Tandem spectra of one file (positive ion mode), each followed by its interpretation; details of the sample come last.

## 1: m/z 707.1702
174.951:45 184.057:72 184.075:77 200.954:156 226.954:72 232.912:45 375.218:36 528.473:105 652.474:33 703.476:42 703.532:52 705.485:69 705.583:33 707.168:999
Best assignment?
Likely siloxane background ion. A better scan would help confirm this. (p = 0.93). RT = 8.6 min

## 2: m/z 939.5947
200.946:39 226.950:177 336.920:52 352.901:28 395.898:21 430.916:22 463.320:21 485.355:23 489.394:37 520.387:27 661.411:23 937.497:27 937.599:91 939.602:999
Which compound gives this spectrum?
Ion formula probably C51H88O13P+. A better scan would help confirm this. RT = 8.6 min

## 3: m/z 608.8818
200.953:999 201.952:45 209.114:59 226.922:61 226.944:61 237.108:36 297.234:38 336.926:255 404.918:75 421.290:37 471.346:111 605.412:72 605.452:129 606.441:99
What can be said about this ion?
Likely inorganic or metal-containing ion. A better scan would help confirm this. (p = 0.78). RT = 8.7 min

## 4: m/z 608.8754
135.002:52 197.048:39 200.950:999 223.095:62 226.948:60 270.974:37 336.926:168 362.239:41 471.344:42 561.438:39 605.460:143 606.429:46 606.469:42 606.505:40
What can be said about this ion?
Likely inorganic or metal-containing ion. (p = 0.80). RT = 8.7 min

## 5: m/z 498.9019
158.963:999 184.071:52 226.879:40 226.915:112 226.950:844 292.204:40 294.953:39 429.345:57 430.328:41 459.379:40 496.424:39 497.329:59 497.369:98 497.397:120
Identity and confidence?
Likely inorganic or metal-containing ion. A better scan would help confirm this. (p = 0.78). RT = 8.9 min

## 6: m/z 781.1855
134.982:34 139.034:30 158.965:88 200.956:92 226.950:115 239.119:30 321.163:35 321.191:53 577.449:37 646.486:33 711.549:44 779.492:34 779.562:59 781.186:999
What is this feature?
Likely siloxane background ion. A better scan would help confirm this. (p = 0.93). RT = 8.9 min

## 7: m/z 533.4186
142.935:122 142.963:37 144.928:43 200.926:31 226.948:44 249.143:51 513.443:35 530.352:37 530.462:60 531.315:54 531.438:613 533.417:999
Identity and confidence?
Ion formula probably C31H58NaO5+. A better scan would help confirm this. RT = 9.2 min

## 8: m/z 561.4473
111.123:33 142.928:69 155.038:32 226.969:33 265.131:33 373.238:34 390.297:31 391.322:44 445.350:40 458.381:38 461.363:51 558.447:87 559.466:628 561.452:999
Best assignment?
Ion formula probably C33H62NaO5+. A better scan would help confirm this. RT = 9.2 min

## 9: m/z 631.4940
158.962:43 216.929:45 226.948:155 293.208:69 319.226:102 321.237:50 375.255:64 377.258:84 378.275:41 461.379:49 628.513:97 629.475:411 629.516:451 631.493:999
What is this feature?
The ion is C37H68NaO6+. A better scan would help confirm this. RT = 9.2 min

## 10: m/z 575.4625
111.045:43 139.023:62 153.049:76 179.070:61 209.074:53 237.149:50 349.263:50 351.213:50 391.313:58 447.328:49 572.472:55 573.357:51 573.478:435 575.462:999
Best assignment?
Ion formula probably C36H63O5+. A better scan would help confirm this. RT = 9.2 min

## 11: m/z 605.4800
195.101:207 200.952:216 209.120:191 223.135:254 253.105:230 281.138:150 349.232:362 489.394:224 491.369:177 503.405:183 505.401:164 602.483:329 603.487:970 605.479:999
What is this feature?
Ion formula probably C37H65O6+. A better scan would help confirm this. RT = 9.2 min

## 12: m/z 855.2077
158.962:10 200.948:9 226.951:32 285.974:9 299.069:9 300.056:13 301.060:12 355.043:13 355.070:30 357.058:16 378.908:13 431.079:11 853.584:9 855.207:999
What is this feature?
Ion formula probably C42H40NaO18+. A better scan would help confirm this. (p = 0.78). RT = 9.3 min

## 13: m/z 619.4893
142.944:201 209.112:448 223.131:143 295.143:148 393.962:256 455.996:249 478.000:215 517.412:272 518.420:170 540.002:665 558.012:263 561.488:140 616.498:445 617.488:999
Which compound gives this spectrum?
Ion formula probably C38H67O6+. A better scan would help confirm this. Much of the strong signal is not assigned to this ion. RT = 9.3 min

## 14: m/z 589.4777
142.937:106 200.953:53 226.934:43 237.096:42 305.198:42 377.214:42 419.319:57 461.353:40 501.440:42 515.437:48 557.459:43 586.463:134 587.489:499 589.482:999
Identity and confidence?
The ion is C35H66NaO5+. A better scan would help confirm this. RT = 9.5 min

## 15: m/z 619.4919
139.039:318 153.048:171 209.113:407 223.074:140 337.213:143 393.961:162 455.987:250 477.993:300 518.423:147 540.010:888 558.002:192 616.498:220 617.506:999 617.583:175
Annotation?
Ion formula probably C38H67O6+. A better scan would help confirm this. Much of the strong signal is not assigned to this ion. RT = 9.5 min

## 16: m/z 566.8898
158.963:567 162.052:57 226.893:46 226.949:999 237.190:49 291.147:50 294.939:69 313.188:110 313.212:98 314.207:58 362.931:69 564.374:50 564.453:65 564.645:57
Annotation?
Likely inorganic or metal-containing ion. A better scan would help confirm this. (p = 0.78). RT = 9.5 min

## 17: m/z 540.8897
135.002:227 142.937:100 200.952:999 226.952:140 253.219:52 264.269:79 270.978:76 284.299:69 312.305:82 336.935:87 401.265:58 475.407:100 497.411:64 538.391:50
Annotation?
Likely inorganic or metal-containing ion. A better scan would help confirm this. (p = 0.78). RT = 9.6 min

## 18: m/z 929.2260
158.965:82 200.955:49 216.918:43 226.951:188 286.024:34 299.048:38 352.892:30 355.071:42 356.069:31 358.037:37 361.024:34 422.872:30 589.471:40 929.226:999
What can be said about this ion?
Likely siloxane background ion. A better scan would help confirm this. (p = 0.93). RT = 9.7 min

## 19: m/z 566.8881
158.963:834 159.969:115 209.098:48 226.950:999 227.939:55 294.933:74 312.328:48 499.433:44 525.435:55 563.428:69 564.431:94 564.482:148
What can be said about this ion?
Likely salt cluster ion: C8O8F12Na5+. (p = 0.86). RT = 9.7 min

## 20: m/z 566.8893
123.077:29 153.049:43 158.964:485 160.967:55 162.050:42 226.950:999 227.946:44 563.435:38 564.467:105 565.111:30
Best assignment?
Likely salt cluster ion: C8O8F12Na5+. (p = 0.86). RT = 9.7 min

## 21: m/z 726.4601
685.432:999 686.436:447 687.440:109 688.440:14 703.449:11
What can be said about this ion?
Candidate ion formulas, none certain: C35H68NO14+ (score 0.10, explains 95%). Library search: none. RT = 9.8 min

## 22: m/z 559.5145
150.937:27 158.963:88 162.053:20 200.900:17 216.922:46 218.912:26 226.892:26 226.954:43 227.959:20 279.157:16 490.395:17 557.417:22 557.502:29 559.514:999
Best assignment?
Likely inorganic or metal-containing ion. A better scan would help confirm this. (p = 0.78). RT = 9.8 min

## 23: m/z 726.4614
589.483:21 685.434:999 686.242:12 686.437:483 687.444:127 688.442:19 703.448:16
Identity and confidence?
Candidate ion formulas, none certain: C35H68NO14+ (score 0.64, explains 85%). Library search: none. RT = 9.9 min

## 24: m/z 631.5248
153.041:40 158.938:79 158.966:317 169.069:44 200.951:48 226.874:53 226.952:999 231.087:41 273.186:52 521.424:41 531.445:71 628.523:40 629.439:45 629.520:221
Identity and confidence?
Likely inorganic or metal-containing ion. A better scan would help confirm this. (p = 0.78). RT = 9.9 min

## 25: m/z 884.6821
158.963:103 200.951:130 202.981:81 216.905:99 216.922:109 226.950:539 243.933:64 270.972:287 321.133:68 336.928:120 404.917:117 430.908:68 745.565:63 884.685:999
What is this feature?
Ion formula probably C49H95N3O8P+. Another ion of the same compound would help confirm this. RT = 10.0 min

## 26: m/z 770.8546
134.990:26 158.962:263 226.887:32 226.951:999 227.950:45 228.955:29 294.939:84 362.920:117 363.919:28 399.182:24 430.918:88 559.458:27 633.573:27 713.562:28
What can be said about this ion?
Likely salt cluster ion: C11H7O18F6Na10+. A better scan would help confirm this. (p = 0.88). RT = 10.0 min

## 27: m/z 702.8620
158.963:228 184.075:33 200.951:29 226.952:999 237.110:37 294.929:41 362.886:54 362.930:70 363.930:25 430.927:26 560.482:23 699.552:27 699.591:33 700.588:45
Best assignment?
Likely salt cluster ion: C7H14O21P2Na9+. A better scan would help confirm this. (p = 0.80). RT = 10.0 min

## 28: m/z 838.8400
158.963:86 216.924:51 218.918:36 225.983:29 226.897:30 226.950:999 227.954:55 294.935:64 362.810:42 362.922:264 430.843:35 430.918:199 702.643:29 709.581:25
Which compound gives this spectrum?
Likely salt cluster ion: C12H8O20F6Na11+. (p = 0.89). RT = 10.1 min

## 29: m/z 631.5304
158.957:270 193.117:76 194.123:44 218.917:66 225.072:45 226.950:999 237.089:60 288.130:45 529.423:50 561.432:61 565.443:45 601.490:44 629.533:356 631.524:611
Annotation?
Likely inorganic or metal-containing ion. A better scan would help confirm this. (p = 0.78). RT = 10.1 min

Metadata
Source given for the study: animalia
Acquired on: maXis
Preparation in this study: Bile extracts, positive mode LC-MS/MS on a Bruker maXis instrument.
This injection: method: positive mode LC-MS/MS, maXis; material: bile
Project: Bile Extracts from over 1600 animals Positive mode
Keywords: Bile Acids, Animals, Bile Salts
